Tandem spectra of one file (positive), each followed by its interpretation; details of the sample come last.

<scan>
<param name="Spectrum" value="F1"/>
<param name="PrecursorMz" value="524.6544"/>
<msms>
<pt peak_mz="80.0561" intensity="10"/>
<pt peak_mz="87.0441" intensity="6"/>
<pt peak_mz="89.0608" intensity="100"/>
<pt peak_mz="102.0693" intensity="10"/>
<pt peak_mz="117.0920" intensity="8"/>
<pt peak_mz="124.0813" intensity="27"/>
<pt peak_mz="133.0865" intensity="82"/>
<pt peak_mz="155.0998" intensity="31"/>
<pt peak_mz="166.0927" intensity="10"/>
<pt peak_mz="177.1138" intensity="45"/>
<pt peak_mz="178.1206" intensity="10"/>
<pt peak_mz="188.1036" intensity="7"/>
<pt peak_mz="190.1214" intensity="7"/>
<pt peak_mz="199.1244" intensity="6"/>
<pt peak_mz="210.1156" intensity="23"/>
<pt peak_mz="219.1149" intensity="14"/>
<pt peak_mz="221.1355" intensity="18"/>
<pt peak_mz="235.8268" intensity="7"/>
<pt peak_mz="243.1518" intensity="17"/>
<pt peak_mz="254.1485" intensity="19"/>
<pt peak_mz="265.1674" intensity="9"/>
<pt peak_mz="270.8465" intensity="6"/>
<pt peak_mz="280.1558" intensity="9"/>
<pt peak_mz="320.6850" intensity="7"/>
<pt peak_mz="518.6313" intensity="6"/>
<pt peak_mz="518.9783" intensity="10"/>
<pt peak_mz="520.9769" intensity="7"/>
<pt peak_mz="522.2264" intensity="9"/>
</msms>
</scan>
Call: Fragments with one fitting formula: 87.0441 C4H7O2+. Formula: undetermined. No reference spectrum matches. Elutes at 227 s.

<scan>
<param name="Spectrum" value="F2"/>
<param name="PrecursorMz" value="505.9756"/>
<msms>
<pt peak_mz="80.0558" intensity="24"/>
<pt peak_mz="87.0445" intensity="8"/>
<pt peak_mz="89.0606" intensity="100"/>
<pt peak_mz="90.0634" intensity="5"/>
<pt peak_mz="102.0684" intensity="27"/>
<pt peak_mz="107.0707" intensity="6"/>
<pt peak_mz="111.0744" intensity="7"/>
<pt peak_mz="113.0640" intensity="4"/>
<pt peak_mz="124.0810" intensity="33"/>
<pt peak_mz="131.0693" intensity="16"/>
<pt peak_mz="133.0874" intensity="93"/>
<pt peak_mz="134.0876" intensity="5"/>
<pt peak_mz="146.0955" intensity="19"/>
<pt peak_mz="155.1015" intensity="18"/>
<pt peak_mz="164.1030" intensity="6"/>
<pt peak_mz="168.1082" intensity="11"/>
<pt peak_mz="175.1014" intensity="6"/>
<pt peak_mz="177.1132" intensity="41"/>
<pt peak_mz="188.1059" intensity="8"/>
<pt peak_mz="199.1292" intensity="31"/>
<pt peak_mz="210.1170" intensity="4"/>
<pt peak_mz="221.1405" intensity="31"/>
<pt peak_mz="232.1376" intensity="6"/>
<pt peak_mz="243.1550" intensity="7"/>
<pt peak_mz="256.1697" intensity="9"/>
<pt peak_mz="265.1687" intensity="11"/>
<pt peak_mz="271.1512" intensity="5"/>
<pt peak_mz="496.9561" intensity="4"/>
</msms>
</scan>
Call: Fragments with one fitting formula: 146.0955 C10H12N+, 107.0707 C4H11O3+, 87.0445 C4H7O2+. Formula: undetermined. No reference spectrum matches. Elutes at 227 s.

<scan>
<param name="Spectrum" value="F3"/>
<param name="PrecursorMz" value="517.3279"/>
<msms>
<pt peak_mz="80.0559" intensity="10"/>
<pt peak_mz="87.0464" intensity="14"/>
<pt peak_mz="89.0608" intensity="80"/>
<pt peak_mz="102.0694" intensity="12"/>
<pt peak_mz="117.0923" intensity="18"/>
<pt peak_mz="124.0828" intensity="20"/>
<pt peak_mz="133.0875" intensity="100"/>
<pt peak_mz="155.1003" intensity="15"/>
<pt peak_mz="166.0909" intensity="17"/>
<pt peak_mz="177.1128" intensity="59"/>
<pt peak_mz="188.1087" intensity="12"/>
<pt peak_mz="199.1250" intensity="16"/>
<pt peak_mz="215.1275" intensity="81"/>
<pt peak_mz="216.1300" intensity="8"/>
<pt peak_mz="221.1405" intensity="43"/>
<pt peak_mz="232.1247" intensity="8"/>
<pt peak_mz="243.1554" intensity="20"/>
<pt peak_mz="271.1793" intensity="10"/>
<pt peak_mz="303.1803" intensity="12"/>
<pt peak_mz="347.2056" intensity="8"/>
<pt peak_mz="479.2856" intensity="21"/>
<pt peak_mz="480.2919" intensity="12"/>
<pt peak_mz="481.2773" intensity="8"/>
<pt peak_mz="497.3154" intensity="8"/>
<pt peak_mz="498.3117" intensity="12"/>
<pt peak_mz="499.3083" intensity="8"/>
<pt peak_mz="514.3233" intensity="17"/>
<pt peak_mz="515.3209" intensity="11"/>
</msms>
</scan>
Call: Ion formula probably C27H50O7P+. A better scan would help confirm this. Elutes at 228 s.

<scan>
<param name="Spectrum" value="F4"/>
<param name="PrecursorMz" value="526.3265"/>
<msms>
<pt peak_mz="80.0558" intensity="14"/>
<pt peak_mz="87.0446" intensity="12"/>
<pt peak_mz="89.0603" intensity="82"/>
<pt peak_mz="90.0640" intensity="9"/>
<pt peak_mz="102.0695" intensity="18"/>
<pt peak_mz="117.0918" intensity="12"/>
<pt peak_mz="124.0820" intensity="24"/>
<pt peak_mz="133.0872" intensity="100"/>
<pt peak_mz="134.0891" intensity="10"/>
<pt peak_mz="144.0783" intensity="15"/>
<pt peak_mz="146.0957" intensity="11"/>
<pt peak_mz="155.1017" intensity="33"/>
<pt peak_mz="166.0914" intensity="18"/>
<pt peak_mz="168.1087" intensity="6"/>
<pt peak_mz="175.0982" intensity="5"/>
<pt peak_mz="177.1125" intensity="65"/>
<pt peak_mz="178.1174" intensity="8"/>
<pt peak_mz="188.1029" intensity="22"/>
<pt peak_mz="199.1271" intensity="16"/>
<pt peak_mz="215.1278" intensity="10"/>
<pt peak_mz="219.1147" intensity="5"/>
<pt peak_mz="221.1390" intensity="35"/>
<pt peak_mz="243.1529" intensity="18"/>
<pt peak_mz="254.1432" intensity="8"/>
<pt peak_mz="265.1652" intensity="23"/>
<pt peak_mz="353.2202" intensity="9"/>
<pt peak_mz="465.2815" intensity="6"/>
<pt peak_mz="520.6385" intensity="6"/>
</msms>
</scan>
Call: Fragments with one fitting formula: 146.0957 C10H12N+, 89.0603 C4H9O2+, 87.0446 C4H7O2+. Formula: undetermined. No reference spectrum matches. Elutes at 229 s.

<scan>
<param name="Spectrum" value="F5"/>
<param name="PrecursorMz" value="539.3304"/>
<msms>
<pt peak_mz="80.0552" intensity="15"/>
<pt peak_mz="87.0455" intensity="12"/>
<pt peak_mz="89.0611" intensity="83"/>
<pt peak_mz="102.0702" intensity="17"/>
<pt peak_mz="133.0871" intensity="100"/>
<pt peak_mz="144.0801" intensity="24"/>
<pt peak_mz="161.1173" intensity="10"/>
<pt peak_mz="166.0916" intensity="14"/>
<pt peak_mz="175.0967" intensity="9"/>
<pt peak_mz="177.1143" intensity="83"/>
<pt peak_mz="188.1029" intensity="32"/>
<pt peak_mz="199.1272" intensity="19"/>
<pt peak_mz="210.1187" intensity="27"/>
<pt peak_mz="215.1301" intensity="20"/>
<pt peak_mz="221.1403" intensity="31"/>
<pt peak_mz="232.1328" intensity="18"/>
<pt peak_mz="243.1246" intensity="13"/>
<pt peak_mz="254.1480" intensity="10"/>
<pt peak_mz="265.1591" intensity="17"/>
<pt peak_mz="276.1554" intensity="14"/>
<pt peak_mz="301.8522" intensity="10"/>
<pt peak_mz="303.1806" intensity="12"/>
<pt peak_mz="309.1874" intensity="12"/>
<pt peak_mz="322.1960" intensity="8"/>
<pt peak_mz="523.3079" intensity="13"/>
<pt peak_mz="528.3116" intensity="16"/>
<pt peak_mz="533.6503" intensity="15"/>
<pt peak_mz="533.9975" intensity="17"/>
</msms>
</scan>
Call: Fragments with one fitting formula: 161.1173 C8H17O3+, 144.0801 C10H10N+. Formula: undetermined. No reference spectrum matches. Elutes at 229 s.

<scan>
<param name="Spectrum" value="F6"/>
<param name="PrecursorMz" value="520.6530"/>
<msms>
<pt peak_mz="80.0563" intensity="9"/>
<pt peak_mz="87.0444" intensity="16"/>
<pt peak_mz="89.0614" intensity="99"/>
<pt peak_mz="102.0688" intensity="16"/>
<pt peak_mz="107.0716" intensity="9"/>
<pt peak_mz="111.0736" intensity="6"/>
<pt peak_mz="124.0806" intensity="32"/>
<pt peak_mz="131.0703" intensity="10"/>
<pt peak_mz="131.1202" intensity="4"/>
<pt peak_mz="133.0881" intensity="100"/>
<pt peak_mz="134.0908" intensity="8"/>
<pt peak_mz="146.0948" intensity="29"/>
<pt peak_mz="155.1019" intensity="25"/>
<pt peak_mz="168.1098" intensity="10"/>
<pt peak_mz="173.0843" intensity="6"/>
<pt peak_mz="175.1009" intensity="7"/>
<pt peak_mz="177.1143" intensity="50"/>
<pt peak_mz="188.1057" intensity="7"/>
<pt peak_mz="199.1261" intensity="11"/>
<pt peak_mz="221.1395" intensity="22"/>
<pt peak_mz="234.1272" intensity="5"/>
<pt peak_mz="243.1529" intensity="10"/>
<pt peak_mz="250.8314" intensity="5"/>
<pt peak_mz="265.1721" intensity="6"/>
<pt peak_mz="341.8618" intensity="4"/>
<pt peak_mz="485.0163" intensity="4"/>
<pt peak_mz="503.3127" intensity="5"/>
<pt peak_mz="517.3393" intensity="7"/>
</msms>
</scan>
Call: Fragments with one fitting formula: 131.0703 C6H11O3+, 87.0444 C4H7O2+. Formula: undetermined. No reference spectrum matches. Elutes at 229 s.

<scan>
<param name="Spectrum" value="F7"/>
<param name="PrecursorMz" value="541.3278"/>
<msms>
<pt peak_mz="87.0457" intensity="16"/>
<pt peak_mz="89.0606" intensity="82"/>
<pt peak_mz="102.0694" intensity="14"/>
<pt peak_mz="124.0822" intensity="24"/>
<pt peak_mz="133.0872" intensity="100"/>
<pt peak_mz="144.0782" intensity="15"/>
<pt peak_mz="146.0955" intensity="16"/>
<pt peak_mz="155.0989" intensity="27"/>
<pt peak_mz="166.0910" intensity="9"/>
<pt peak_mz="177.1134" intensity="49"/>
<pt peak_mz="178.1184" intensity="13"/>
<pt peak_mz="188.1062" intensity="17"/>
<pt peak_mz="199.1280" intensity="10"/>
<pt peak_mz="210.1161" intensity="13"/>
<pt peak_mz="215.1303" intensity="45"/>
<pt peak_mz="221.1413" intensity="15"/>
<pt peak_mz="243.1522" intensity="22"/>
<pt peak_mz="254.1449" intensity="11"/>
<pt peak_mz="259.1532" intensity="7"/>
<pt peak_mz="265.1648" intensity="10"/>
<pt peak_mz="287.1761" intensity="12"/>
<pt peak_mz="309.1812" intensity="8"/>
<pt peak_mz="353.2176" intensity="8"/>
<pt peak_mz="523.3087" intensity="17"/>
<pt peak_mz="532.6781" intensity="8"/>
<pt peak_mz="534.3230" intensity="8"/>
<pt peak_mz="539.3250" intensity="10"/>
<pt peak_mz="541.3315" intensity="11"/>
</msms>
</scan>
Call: Fragments with one fitting formula: 146.0955 C10H12N+, 89.0606 C4H9O2+. Formula: undetermined. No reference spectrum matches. Elutes at 229 s.

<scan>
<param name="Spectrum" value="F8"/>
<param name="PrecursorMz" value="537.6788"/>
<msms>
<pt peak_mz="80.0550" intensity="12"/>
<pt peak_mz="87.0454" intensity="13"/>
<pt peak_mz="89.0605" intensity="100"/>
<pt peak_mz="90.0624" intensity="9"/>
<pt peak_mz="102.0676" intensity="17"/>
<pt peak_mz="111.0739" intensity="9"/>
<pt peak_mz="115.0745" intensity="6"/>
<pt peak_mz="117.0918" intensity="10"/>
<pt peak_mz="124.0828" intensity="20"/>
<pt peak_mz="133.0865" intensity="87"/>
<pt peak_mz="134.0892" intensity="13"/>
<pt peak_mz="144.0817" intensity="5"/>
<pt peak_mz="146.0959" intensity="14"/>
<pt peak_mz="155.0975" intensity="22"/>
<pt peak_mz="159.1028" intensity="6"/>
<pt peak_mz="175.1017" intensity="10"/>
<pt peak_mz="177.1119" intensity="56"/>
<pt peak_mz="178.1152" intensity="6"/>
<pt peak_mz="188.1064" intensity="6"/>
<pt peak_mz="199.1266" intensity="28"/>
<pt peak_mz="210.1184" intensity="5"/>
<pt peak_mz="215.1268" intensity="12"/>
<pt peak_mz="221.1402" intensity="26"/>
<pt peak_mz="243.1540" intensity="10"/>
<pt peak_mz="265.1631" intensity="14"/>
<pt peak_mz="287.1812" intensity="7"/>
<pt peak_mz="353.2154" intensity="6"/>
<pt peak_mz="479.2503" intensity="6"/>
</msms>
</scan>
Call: Fragments with one fitting formula: 146.0959 C10H12N+, 89.0605 C4H9O2+. Formula: undetermined. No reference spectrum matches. Elutes at 230 s.

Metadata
Sample origin: Homo sapiens
Instrument: maXis
Study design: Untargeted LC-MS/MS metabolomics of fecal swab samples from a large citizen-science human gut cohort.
Material: feces
Extract: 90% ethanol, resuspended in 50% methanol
Study: AmericanGut3K dataset
Accession: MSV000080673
